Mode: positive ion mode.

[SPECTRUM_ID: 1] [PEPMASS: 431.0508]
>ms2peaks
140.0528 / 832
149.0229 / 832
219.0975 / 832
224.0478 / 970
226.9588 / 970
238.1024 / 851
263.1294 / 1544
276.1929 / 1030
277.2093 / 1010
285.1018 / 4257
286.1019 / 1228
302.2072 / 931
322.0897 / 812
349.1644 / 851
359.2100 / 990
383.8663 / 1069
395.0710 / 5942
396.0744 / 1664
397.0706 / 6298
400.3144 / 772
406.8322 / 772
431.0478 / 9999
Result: Best ion formula, uncertain: C17H23Cl3N2NaOS+. Another ion of the same compound would help confirm this. Elutes at 363 s.

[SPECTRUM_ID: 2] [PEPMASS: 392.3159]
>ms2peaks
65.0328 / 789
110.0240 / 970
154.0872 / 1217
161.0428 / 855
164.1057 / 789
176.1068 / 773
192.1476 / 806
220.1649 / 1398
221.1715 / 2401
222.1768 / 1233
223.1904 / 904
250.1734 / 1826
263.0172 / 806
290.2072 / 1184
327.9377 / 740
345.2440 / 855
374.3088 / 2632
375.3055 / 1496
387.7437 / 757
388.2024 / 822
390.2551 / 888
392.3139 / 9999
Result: Best ion formula, uncertain: C24H42NO3+. Elutes at 441 s.

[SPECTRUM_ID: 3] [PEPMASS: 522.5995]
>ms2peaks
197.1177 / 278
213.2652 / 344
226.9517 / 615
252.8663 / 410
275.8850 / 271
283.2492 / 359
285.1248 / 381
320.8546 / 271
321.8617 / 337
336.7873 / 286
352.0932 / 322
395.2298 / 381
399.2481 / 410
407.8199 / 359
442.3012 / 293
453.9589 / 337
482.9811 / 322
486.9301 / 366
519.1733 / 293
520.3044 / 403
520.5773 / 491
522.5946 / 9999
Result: Best ion formula, uncertain: C36H76N+. A better scan would help confirm this. Elutes at 530 s.

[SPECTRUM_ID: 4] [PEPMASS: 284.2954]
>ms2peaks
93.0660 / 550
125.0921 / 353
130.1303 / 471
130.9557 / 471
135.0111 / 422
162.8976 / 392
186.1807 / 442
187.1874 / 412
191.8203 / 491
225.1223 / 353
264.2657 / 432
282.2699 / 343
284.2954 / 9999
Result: Best ion formula, uncertain: C18H38NO+. Elutes at 533 s.

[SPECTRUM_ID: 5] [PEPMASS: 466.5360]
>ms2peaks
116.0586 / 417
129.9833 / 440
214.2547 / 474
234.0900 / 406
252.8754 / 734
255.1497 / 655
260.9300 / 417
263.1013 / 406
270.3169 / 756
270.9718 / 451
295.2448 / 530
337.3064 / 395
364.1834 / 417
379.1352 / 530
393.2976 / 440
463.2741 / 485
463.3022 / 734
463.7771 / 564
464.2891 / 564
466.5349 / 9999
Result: Best ion formula, uncertain: C32H68N+. Elutes at 579 s.

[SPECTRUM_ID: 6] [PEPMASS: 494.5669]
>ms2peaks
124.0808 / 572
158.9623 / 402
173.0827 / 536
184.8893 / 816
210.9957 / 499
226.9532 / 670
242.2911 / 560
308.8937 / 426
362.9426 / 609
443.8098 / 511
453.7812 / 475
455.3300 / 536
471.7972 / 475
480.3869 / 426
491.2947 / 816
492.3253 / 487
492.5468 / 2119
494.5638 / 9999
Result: Best ion formula, uncertain: C34H72N+. A better scan would help confirm this. Elutes at 589 s.

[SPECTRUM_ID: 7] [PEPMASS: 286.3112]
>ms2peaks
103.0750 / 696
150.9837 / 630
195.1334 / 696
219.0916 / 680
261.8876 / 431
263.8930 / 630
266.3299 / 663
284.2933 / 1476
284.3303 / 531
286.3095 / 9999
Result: Best ion formula, uncertain: C18H40NO+. A better scan would help confirm this. Elutes at 592 s.

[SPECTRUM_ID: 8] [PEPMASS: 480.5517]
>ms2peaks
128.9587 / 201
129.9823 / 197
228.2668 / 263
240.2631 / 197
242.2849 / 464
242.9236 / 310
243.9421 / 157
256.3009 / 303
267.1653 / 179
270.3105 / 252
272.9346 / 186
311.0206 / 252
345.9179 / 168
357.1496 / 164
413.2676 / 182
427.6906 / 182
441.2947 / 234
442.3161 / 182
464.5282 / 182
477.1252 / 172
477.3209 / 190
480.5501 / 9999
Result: Best ion formula, uncertain: C33H70N+. Elutes at 622 s.

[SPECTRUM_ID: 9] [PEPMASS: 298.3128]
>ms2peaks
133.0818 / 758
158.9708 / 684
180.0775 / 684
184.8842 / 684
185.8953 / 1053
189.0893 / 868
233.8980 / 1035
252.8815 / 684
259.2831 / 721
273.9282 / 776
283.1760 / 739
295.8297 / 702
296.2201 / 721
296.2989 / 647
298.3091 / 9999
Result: Best ion formula, uncertain: C19H40NO+. A better scan would help confirm this. Elutes at 624 s.

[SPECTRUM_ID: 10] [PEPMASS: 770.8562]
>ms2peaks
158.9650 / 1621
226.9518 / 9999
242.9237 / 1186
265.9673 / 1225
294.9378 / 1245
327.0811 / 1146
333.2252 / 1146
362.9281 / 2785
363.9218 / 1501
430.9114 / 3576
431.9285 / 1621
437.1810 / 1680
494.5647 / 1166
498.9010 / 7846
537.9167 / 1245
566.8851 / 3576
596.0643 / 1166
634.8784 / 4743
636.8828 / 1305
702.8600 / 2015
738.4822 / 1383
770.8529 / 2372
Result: Reads as salt cluster ion (C11H7O18F6Na10+). A better scan would help confirm this. Elutes at 647 s.

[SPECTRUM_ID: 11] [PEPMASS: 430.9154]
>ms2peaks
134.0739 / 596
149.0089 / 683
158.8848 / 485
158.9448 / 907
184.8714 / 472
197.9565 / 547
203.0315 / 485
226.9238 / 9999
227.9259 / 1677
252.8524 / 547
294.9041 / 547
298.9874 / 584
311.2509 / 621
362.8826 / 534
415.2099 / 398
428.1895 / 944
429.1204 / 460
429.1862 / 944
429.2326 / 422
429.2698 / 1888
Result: Likely inorganic or metal-containing ion. Elutes at 669 s.

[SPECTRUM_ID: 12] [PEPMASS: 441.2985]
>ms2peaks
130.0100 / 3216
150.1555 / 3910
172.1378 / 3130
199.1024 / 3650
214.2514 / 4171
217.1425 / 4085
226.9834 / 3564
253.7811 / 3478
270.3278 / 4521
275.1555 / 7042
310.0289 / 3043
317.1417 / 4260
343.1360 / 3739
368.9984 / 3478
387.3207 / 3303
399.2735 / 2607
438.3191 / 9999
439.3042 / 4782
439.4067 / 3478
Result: Best ion formula, uncertain: C26H42NaO4+. A better scan would help confirm this. Elutes at 688 s.

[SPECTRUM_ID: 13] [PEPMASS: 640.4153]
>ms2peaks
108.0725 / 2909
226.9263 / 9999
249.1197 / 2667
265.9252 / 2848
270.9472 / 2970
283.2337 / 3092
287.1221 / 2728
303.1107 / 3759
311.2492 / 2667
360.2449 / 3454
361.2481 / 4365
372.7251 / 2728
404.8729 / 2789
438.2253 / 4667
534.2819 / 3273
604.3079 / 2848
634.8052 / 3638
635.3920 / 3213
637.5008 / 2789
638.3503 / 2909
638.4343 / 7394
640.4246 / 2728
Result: Best ion formula, uncertain: C33H60NaO10+. The selected precursor is its M+1 isotope peak. Elutes at 696 s.

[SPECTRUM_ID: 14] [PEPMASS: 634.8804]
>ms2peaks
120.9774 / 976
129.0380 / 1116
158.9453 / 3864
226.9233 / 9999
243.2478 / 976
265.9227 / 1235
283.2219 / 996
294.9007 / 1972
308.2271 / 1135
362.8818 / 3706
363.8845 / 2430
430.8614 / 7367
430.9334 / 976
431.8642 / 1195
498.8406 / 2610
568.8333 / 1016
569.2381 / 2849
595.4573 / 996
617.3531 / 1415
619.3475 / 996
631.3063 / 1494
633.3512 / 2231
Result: Likely inorganic or metal-containing ion. A better scan would help confirm this. Elutes at 703 s.

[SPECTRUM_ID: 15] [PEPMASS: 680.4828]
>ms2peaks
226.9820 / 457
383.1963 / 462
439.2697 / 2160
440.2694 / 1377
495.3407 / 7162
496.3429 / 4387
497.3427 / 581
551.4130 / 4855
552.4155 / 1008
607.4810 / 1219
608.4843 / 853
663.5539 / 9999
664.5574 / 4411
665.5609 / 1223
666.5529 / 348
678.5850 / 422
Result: Best ion formula, uncertain: C42H67NO4P+. A better scan would help confirm this. Elutes at 710 s.

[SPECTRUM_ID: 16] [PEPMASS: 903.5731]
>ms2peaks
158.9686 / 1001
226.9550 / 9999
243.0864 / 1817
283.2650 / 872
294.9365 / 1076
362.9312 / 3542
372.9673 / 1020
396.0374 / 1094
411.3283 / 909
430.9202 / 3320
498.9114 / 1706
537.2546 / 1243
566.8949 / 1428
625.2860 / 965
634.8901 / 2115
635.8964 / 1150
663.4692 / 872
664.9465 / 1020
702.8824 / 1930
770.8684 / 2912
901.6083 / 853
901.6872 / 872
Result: Best ion formula, uncertain: C55H75N4O7+. A better scan would help confirm this. Some main peaks are unassigned, so the spectrum may be mixed. Elutes at 718 s.

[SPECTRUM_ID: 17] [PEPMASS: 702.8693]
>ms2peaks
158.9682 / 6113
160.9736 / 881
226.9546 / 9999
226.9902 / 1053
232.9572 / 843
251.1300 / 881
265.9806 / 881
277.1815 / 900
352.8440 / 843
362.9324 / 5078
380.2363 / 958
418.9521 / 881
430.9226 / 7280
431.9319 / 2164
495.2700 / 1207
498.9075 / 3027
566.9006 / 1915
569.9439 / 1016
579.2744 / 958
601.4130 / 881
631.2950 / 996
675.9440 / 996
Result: Reads as salt cluster ion (C10H6O16F6Na9+). A better scan would help confirm this. Elutes at 722 s.

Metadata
Organism: Cyanobacteria
MS platform: maXis
Study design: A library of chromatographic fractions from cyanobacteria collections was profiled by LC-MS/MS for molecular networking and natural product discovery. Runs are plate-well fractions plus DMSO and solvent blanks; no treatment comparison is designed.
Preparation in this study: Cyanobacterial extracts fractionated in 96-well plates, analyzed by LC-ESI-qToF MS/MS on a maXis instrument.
Method: LC-ESI-qToF MS/MS, maXis
Dataset: Cyanobacteria
